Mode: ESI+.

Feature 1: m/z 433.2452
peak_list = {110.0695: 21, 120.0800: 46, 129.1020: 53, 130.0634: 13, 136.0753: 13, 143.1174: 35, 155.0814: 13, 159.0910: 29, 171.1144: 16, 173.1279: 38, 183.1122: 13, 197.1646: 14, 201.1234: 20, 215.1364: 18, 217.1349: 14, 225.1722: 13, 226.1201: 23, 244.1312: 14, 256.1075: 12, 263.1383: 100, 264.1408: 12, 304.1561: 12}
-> Small ions: 159.0910 C10H11N2+. No confident formula. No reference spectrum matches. Eluted at 4.2 min.

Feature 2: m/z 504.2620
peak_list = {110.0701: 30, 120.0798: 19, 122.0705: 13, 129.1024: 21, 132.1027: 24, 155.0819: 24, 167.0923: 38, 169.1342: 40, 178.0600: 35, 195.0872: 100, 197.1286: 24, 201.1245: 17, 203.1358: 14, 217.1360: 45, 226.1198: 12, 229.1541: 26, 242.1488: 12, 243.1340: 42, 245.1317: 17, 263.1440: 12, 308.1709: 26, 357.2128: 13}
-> Small ions: 169.1342 C9H17N2O+, 122.0705 C6H8N3+. No confident formula. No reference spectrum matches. Eluted at 4.2 min.

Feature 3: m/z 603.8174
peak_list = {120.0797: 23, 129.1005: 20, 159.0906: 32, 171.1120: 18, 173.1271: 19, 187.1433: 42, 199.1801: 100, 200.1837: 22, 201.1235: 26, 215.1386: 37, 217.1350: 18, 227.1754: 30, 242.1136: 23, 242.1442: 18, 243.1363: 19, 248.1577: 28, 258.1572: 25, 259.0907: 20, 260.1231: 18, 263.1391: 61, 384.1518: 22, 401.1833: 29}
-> Small ions: 159.0906 C10H11N2+. No confident formula. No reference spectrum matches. Eluted at 4.2 min.

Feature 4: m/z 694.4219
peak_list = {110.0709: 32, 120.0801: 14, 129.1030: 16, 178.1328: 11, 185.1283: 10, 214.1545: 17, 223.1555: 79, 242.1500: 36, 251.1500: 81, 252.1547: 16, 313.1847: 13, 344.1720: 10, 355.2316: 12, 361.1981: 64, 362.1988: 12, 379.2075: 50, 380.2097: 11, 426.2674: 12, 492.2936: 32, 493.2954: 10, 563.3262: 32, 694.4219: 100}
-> C32H56N9O8+; most likely C32H55N9O8 as [M+H]+. No structure assigned. Eluted at 4.2 min.
Fragment ions: 110.0709 = C5H8N3+; 178.1328 = C10H16N3+; 185.1283 = C9H17N2O2+; 214.1545 = C10H20N3O2+; 223.1555 = C11H19N4O+; 242.1500 = C11H20N3O3+; 344.1720 = C17H22N5O3+; 563.3262 = C26H43N8O6+; 694.4219 = C32H56N9O8+ precursor

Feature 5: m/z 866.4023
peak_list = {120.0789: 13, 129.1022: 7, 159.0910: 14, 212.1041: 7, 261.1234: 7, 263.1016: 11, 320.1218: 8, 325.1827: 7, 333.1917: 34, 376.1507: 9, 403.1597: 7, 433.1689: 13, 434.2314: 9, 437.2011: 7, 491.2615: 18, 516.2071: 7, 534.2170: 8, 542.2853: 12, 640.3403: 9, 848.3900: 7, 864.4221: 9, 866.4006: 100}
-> Losses from the precursor: H2O to 848.3900. Small ions: 159.0910 C10H11N2+. No confident formula. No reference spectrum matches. Eluted at 4.2 min.

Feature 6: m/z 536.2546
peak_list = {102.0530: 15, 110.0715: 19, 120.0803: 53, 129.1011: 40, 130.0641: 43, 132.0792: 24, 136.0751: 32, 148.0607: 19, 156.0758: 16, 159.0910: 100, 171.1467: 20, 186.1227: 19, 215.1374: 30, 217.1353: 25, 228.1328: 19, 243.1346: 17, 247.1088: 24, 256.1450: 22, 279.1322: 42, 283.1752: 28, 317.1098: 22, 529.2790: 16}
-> Small ions: 159.0910 C10H11N2+, 156.0758 C6H10N3O2+, 130.0641 C9H8N+. No confident formula. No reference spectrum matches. Eluted at 4.1 min.

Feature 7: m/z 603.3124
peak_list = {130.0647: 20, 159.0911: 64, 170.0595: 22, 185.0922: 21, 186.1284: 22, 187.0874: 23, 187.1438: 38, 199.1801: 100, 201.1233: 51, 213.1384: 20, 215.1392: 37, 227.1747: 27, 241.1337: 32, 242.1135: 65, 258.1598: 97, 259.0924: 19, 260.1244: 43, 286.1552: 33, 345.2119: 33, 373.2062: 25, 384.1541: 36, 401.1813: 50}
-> Tentative composition C29H43N6O8+. Eluted at 4.1 min.
Fragment ions: 130.0647 = C9H8N+; 159.0911 = C10H11N2+; 170.0595 = C11H8NO+; 185.0922 = C8H13N2O3+; 186.1284 = C13H16N+; 187.0874 = C11H11N2O+; 187.1438 = C9H19N2O2+; 199.1801 = C11H23N2O+; 201.1233 = C9H17N2O3+; 213.1384 = C14H17N2+; 215.1392 = C10H19N2O3+; 227.1747 = C12H23N2O2+; 241.1337 = C15H17N2O+; 242.1135 = C10H16N3O4+; 258.1598 = C15H20N3O+; 260.1244 = C10H18N3O5+; 286.1552 = C16H20N3O2+; 345.2119 = C15H29N4O5+; 373.2062 = C16H29N4O6+; 384.1541 = C20H22N3O5+; 401.1813 = C20H25N4O5+
Ranked candidates for C29H42N6O8 [M+H]+: CC(C)CC(NC(=O)C(CCC(=O)O)NC(=O)CN)C(=O)NC(C(=O)NC(Cc1c[nH]c2ccccc12)C(=O)O)C(C)C 0.10; something else 0.90

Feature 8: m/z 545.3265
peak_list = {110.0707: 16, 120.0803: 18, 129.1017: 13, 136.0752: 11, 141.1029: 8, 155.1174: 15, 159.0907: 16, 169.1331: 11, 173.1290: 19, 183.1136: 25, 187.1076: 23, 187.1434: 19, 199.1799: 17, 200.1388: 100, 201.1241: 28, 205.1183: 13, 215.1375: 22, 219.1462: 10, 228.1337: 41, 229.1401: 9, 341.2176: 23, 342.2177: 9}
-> Small ions: 159.0907 C10H11N2+, 141.1029 C7H13N2O+, 110.0707 C5H8N3+. No confident formula. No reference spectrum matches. Eluted at 4.3 min.

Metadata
Organism: Mus musculus
MS platform: maXis
Preparation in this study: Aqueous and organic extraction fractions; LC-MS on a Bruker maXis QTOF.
Extract: aqueous
Dataset: Mouse dataset
Repository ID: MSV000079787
